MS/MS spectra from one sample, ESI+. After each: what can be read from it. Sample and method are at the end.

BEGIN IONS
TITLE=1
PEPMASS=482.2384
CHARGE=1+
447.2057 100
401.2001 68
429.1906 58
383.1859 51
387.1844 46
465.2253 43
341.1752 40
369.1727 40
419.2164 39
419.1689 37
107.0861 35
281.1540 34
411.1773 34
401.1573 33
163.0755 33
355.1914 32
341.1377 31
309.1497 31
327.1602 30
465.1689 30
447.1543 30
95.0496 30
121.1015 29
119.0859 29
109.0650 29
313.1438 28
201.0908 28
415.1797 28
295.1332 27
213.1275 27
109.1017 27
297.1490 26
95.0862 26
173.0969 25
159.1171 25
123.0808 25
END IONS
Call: Composition C24H36NO9+; not identified further. It comes off at 417 s.

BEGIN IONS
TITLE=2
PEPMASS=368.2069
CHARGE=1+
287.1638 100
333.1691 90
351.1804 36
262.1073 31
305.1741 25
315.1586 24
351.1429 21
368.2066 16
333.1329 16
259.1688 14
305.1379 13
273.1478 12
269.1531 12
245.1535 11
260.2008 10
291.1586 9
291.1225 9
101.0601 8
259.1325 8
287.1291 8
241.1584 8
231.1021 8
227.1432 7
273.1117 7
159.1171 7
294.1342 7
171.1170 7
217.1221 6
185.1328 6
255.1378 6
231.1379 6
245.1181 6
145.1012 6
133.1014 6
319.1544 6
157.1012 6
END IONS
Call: Composition C19H30NO6+; not identified further. A better scan would help confirm this. It comes off at 421 s.

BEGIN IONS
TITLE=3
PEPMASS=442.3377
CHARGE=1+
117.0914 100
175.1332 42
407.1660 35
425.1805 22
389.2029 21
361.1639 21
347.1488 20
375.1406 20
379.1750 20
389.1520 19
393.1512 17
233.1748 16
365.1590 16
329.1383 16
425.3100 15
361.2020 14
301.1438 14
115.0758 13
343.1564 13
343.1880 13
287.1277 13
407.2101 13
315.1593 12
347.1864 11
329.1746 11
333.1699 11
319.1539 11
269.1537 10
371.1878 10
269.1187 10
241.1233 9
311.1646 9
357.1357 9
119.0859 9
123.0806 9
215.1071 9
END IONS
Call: Likely PPG (7), CC(O)COC(C)COC(C)COC(C)COC(C)COC(C)COC(C)CO or a close isomer (C21H44O8, [M+NH4]+). Much of the strong signal is not assigned to this ion. It comes off at 424 s.

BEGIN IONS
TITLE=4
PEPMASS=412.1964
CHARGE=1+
377.1590 100
395.1677 67
331.1539 54 C19H23O5+ loss of CH7NO3
349.1646 54 C19H25O6+ loss of CH5NO2
317.1385 50 C18H21O5+ loss of C2H9NO3
377.1978 50
363.1440 49 C19H23O7+ loss of CH7NO
359.1859 43
359.1483 42
331.1910 39
299.1283 38 C18H19O4+ loss of C2H11NO4
335.1494 36 C18H23O6+ loss of C2H7NO2
271.1330 35 C17H19O3+ loss of C3H11NO5
345.1334 32 C19H21O6+ loss of CH9NO2
289.1436 31 C17H21O4+ loss of C3H9NO4
229.1223 30 C15H17O2+ loss of C5H13NO6
303.1592 30 C18H23O4+ loss of C2H7NO4
243.1380 27 C16H19O2+ loss of C4H11NO6
257.1175 26
285.1486 25 C18H21O3+ loss of C2H9NO5
313.1439 23 C19H21O4+ loss of CH9NO4
299.1645 23 C19H23O3+ loss of CH7NO5
273.1487 23 C17H21O3+ loss of C3H9NO5
317.1744 22
313.1800 21
257.1531 21
215.1069 20 C14H15O2+ loss of C6H15NO6
345.1706 19
173.0961 19 C12H13O+
227.1429 18 C16H19O+ loss of C4H11NO7
395.2084 18
341.1751 18
119.0859 17 C9H11+
335.1859 17 C19H27O5+ loss of CH3NO3
303.1228 17 C17H19O5+ loss of C3H11NO3
159.1172 17 C12H15+
END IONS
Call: Ion formula probably C20H30NO8+. This ion alone may not settle the call. Estimated probability 0.89. It comes off at 425 s.

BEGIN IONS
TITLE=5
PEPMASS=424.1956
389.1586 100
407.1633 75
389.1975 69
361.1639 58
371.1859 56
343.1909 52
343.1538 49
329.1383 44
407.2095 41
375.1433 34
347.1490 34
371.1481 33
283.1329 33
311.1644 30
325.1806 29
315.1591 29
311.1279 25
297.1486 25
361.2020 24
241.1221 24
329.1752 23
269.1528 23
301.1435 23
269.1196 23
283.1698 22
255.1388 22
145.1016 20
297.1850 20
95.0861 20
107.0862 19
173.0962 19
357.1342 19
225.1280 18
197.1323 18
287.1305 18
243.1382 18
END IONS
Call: Ion C21H30NO8+, likely [M+NH4]+ of C21H26O8; structure open. It comes off at 429 s.

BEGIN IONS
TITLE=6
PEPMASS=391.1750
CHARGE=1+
149.0234 100 C8H5O3+
391.1741 45 precursor
373.1623 17
327.1593 13 C20H23O4+ loss of CH2O2 + H2O
345.1702 12 C20H25O5+ loss of CH2O2
267.1385 12 C18H19O2+ loss of C3H8O5
285.1486 12 C18H21O3+ loss of C3H6O4
355.1535 12
313.1437 11 C19H21O4+ loss of C2H6O3
373.2058 11
355.1900 10
157.1011 10 C12H13+
171.1166 9 C13H15+
183.1170 9 C14H15+
229.1222 9 C15H17O2+ loss of C6H10O5
167.0342 9 C8H7O4+
109.0651 9 C7H9O+
225.1275 9 C16H17O+ loss of C5H10O6
295.1336 9 C19H19O3+ loss of C2H8O4
253.1220 9
239.1429 9 C17H19O+ loss of C4H8O6
135.0804 8 C9H11O+
299.1643 8 C19H23O3+ loss of C2H4O4
271.1335 8 C17H19O3+ loss of C4H8O4
119.0857 8 C9H11+
145.1015 8 C11H13+
327.1966 8
197.1323 8 C15H17+ loss of C6H10O7
159.1169 8 C12H15+
281.1538 8 C19H21O2+ loss of C2H6O5
107.0859 8 C8H11+
215.1071 8 C14H15O2+ loss of C7H12O5
147.0803 8 C10H11O+
93.0705 8 C7H9+
331.1548 7 C19H23O5+ loss of C2H4O2
161.0958 7 C11H13O+
END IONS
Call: Ion C21H27O7+, likely [M+H]+ of C21H26O7; structure open. Estimated probability 0.80. It comes off at 431 s.

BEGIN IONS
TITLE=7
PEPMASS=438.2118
403.1750 100
421.1860 73 C22H29O8+ loss of NH3
385.1644 53
357.1695 51
375.1803 45 C21H27O6+ loss of CH5NO2
343.1540 42 C20H23O5+ loss of C2H9NO3
389.1597 31 C21H25O7+ loss of CH7NO
325.1439 30 C20H21O4+ loss of C2H11NO4
339.1590 28
385.2029 28
403.2142 27
315.1597 26 C19H23O4+ loss of C3H9NO4
297.1489 26 C19H21O3+ loss of C3H11NO5
371.1490 25 C21H23O6+ loss of CH9NO2
311.1643 25 C20H23O3+ loss of C2H9NO5
361.1645 24 C20H25O6+ loss of C2H7NO2
269.1537 22 C18H21O2+ loss of C4H11NO6
357.2071 21
283.1334 20
329.1722 20
119.0859 20 C9H11+
339.1966 19
255.1378 19
329.1427 19
159.1174 18 C12H15+
203.1066 17 C13H15O2+
241.1232 16 C16H17O2+ loss of C6H15NO6
215.1070 15 C14H15O2+
279.1383 15 C19H19O2+ loss of C3H13NO6
161.0964 15 C11H13O+
293.1532 15
283.1695 15 C19H23O2+ loss of C3H9NO6
217.1216 15
229.1221 14
301.1434 14 C18H21O4+ loss of C4H11NO4
213.1274 14 C15H17O+
END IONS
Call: Ion C22H32NO8+, likely [M+NH4]+ of C22H28O8; structure open. Estimated probability 0.97. It comes off at 432 s.

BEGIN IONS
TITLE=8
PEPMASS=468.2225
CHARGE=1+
433.1810 100
387.1776 69
405.1927 65 C22H29O7+ loss of CH5NO2
451.1974 61 C23H31O9+ loss of NH3
373.1642 60
415.1654 52
415.2129 52
419.1720 48 C22H27O8+ loss of CH7NO
327.1584 48
433.2281 44
401.1587 43
391.1748 43
468.2189 42 precursor
355.1531 40
369.1677 39
215.1074 37 C14H15O2+
341.1754 35 C21H25O4+ loss of C2H9NO5
359.1859 35 C21H27O5+ loss of C2H7NO4
109.0653 35 C7H9O+
387.2257 34
285.1491 32 C18H21O3+ loss of C5H13NO6
119.0855 31 C9H11+
173.0957 31 C12H13O+
345.1700 31 C20H25O5+ loss of C3H9NO4
203.1069 31 C13H15O2+
133.1017 31 C10H13+
239.1443 30 C17H19O+
229.1223 30 C15H17O2+
309.1479 30
331.1543 29 C19H23O5+ loss of C4H11NO4
121.1014 29 C9H13+
243.1380 29 C16H19O2+
295.1326 29
267.1382 29
369.2112 28
107.0860 28 C8H11+
END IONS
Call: Ion C23H34NO9+, likely [M+NH4]+ of C23H30O9; structure open. Estimated probability 0.96. It comes off at 433 s.

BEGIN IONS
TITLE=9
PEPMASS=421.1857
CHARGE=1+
331.1903 100
421.1869 100 precursor
403.1700 46
109.0650 41 C7H9O+
357.2076 39
119.0857 39 C9H11+
339.1589 37
157.1010 37 C12H13+
159.1172 36 C12H15+
357.1681 36
404.1714 35
107.0858 35 C8H11+
343.1551 34 C20H23O5+ loss of C2H6O3
123.0807 34 C8H11O+
135.0808 33 C9H11O+
385.2053 32
145.1010 32 C11H13+
375.1792 32
213.1279 32 C15H17O+
133.1009 32 C10H13+
171.1169 32 C13H15+
269.1544 32 C18H21O2+ loss of C4H8O6
199.1125 31 C14H15O+
95.0498 31 C6H7O+
241.1214 31
195.1176 31 C15H15+
187.1116 31 C13H15O+
325.1434 31 C20H21O4+ loss of C2H8O4
311.1644 30 C20H23O3+ loss of C2H6O5
203.1068 30 C13H15O2+
147.0810 29 C10H11O+
189.0909 29 C12H13O2+
255.1392 29 C17H19O2+ loss of C5H10O6
227.1066 28 C15H15O2+ loss of C7H14O6
297.1494 28 C19H21O3+ loss of C3H8O5
109.1018 28 C8H13+
END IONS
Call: Ion C22H29O8+, likely [M+H]+ of C22H28O8; structure open. Estimated probability 0.85. It comes off at 433 s.
Structure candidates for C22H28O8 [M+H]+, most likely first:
CC(=O)OC1C(=O)OC2CC3C(C)=CC(=O)C(O)C3(C)C3C4OCC23C1C(C)C4O (in silico): 8%
CC(=O)OC1CCC2C3(C)CC(c4ccoc4)OC(=O)C3CCC2(C)C1(O)C(=O)O: 6%
CC(=O)OC1CCC2C(=O)OC3CC4(C)OC(C5=CC(O)OC5=O)CC4(C)C1C32C: 5%
CC(=O)OC1(C)C(=O)C2OC(=O)C3(C)CCCC(C)(C23)C12CCC1(COC(=O)C1)O2: 3%
CC(=O)OC1C(C)C2CC(=O)OC3CC4C(C)=CC(=O)C(O)C4(C)C4C1(O)OCC324 (in silico): 3%
not listed: 75%

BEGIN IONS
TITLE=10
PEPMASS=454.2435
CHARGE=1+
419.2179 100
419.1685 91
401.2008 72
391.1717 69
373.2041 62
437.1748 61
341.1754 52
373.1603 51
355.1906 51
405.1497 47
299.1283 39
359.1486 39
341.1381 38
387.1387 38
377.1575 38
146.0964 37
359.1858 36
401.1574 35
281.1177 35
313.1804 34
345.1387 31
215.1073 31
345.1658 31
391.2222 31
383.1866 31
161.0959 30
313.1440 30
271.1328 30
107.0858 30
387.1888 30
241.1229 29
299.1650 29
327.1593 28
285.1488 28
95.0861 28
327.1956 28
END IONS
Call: Composition C23H36NO8+; not identified further. A better scan would help confirm this. It comes off at 434 s.

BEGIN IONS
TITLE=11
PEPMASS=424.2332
407.1696 100
389.1587 92
389.1973 88 C22H29O6+ loss of H2O + NH3
361.1644 64
343.1539 57 C20H23O5+ loss of C2H11NO2
343.1909 54 C21H27O4+ loss of CH7NO3
371.1859 53 C22H27O5+ loss of 2 H2O + NH3
329.1384 51 C19H21O5+ loss of C3H13NO2
375.1433 46
407.2102 45
361.2022 40 C21H29O5+ loss of CH5NO2
325.1807 37 C21H25O3+ loss of CH9NO4
347.1491 37 C19H23O6+ loss of C3H11NO
371.1482 36
283.1333 36
301.1438 34
329.1754 33 C20H25O4+ loss of C2H9NO3
357.1331 32
315.1595 32 C19H23O4+ loss of C3H11NO3
311.1645 30 C20H23O3+ loss of C2H11NO4
297.1851 30 C20H25O2+ loss of C2H9NO5
283.1694 28 C19H23O2+ loss of C3H11NO5
311.1278 28 C19H19O4+ loss of C3H15NO3
269.1524 27
199.1119 27 C14H15O+
325.1435 26 C20H21O4+ loss of C2H13NO3
255.1383 24
269.1204 24
241.1227 23
157.1012 23 C12H13+
119.0858 23 C9H11+
185.1326 23 C14H17+
297.1488 23 C19H21O3+ loss of C3H13NO4
315.1229 23
287.1277 22
375.1824 21 C21H27O6+ loss of CH7NO
END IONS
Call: Ion C22H34NO7+, likely [M+NH4]+ of C22H30O7; structure open. Estimated probability 0.88. It comes off at 436 s.

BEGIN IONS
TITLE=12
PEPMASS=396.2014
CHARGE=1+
361.1644 100
379.1753 95 C20H27O7+ loss of NH3
315.1591 63 C19H23O4+ loss of CH7NO3
333.1696 58 C19H25O5+ loss of CH5NO2
319.1541 46 C18H23O5+ loss of C2H7NO2
343.1539 46 C20H23O5+ loss of 2 H2O + NH3
301.1434 42 C18H21O4+ loss of C2H9NO3
361.2021 32
347.1492 30 C19H23O6+ loss of CH7NO
255.1383 30 C17H19O2+ loss of C3H11NO5
297.1487 29 C19H21O3+ loss of CH9NO4
287.1646 28 C18H23O3+ loss of C2H7NO4
269.1538 24 C18H21O2+ loss of C2H9NO5
329.1389 24 C19H21O5+ loss of CH9NO2
241.1224 23
283.1328 23 C18H19O3+ loss of C2H11NO4
273.1485 23 C17H21O3+ loss of C3H9NO4
171.1166 23 C13H15+
343.1909 23
315.1958 22
145.1012 18 C11H13+
379.1362 18
199.1123 18 C14H15O+ loss of C6H15NO6
227.1436 17 C16H19O+ loss of C4H11NO6
215.1425 17
287.1277 17 C17H19O4+ loss of C3H11NO3
213.1273 17 C15H17O+ loss of C5H13NO6
259.1319 17
215.1070 17 C14H15O2+ loss of C6H15NO5
333.1322 16
159.1172 16 C12H15+
231.1380 16 C15H19O2+ loss of C5H11NO5
217.1220 16
81.0707 15 C6H9+
245.1181 15 C15H17O3+ loss of C5H13NO4
157.1014 14 C12H13+
END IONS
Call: Ion C20H30NO7+, likely [M+NH4]+ of C20H26O7; structure open. Estimated probability 0.97. It comes off at 437 s.

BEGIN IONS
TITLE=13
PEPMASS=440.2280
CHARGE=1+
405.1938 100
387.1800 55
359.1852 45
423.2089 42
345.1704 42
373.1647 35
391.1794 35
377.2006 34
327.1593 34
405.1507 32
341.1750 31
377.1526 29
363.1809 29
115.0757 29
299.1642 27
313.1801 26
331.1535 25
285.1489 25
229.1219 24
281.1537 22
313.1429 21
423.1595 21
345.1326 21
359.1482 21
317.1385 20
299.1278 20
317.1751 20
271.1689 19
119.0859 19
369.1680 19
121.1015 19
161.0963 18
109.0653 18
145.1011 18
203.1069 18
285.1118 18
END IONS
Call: Ion C22H34NO8+, likely [M+NH4]+ of C22H30O8; structure open. It comes off at 438 s.

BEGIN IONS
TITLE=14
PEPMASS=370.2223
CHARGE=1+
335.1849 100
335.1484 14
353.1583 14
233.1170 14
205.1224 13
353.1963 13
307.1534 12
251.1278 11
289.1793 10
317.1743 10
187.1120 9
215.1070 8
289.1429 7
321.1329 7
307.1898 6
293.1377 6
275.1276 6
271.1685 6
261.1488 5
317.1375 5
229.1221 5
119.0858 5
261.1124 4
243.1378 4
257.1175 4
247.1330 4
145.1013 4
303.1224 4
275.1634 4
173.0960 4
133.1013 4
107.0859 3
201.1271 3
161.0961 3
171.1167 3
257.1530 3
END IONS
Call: Ion C19H32NO6+, likely [M+NH4]+ of C19H28O6; structure open. It comes off at 441 s.

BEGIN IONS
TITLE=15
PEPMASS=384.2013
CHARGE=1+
307.1537 100
349.1647 83 C19H25O6+ loss of H2O + NH3
367.1755 60 C19H27O7+ loss of NH3
303.1594 48 C18H23O4+ loss of CH7NO3
321.1695 41
331.1543 40 C19H23O5+ loss of 2 H2O + NH3
289.1440 37 C17H21O4+ loss of C2H9NO3
335.1476 29
243.1379 29 C16H19O2+ loss of C3H11NO5
349.2018 28
271.1336 27 C17H19O3+ loss of C2H11NO4
317.1386 24 C18H21O5+ loss of CH9NO2
335.0784 24
331.1908 23
229.1222 23
285.1488 22 C18H21O3+ loss of CH9NO4
367.1360 20
163.0758 19 C10H11O2+
261.1479 19
135.1169 18 C10H15+
275.1648 18 C17H23O3+ loss of C2H7NO4
257.1534 18
349.1267 18
321.1313 17
119.0857 16 C9H11+
173.0963 15 C12H13O+
159.1171 14 C12H15+
247.1319 14
121.1015 14 C9H13+
201.1272 14 C14H17O+ loss of C5H13NO6
133.1011 14 C10H13+
173.1322 14 C13H17+
215.1070 14
303.1951 14
145.1013 14 C11H13+
299.0999 13
END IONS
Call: Ion C19H30NO7+, likely [M+NH4]+ of C19H26O7; structure open. Estimated probability 0.95. It comes off at 442 s.

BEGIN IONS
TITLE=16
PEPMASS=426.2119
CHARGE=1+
391.1748 100
409.1864 59 C21H29O8+ loss of NH3
363.1805 52 C20H27O6+ loss of CH5NO2
373.1644 50
377.1599 49 C20H25O7+ loss of CH7NO
345.1696 49 C20H25O5+ loss of CH7NO3
331.1541 49 C19H23O5+ loss of C2H9NO3
359.1494 42 C20H23O6+ loss of CH9NO2
285.1489 38 C18H21O3+ loss of C3H11NO5
313.1437 35 C19H21O4+ loss of C2H11NO4
271.1333 28
349.1647 28 C19H25O6+ loss of C2H7NO2
119.0858 28 C9H11+
327.1597 28 C20H23O4+ loss of CH9NO4
303.1595 27 C18H23O4+ loss of C3H9NO4
299.1643 27 C19H23O3+ loss of C2H9NO5
257.1538 25 C17H21O2+ loss of C4H11NO6
267.1385 25 C18H19O2+ loss of C3H13NO6
317.1751 25 C19H25O4+ loss of C2H7NO4
391.2143 24
373.2025 24
253.1236 22
345.2069 22
243.1377 22
215.1071 18 C14H15O2+
289.1432 18
217.1228 18 C14H17O2+
299.1274 18
239.1439 18
173.0958 18 C12H13O+
157.1013 18 C12H13+
317.1390 18 C18H21O5+ loss of C3H11NO3
225.1282 17 C16H17O+
145.1011 17 C11H13+
121.1015 17 C9H13+
229.1235 17 C15H17O2+ loss of C6H15NO6
END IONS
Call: Ion C21H32NO8+, likely [M+NH4]+ of C21H28O8; structure open. Estimated probability 0.97. It comes off at 442 s.

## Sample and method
Source given for the study: environmental samples
MS platform: Q Exactive
Preparation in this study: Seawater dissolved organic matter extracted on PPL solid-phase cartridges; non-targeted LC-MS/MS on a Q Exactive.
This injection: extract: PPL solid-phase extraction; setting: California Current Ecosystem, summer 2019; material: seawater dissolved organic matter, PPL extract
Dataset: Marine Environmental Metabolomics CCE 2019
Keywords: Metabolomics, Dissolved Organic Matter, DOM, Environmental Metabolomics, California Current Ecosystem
